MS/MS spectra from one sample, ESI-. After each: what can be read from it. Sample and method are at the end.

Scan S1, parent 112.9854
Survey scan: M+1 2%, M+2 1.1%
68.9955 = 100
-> [M-H]- of C2HF3O2; best candidate, uncertain: Trifluoroacetic acid, O=C(O)C(F)(F)F. RT 151 s. Energy setting: 35.
Structure candidates for C2HF3O2 [M-H]-, most likely first: 0.60 Trifluoroacetic acid, O=C(O)C(F)(F)F; 0.40 none of these
Annotated peaks: m/z 68.9955 CF3- loss of CO2

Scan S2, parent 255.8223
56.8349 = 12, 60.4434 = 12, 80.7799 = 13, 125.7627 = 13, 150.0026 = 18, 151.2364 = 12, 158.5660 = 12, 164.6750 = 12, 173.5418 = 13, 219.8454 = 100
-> Likely inorganic or metal-containing ion. RT 150 s. Energy setting: 35.

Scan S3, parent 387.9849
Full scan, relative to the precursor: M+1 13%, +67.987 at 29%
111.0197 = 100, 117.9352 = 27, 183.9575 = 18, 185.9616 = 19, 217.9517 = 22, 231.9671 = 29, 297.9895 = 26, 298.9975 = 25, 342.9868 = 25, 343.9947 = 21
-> Likely inorganic or metal-containing ion. RT 151 s. Energy setting: 35.

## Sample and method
Species: Vibrio cholerae
MS platform: Thermo Fusion Orbitrap
Sample metadata: strain: N16961 background; material: bacterial cells; method: rp neg; sample source: Bacterial origin; factor: mutanat
Data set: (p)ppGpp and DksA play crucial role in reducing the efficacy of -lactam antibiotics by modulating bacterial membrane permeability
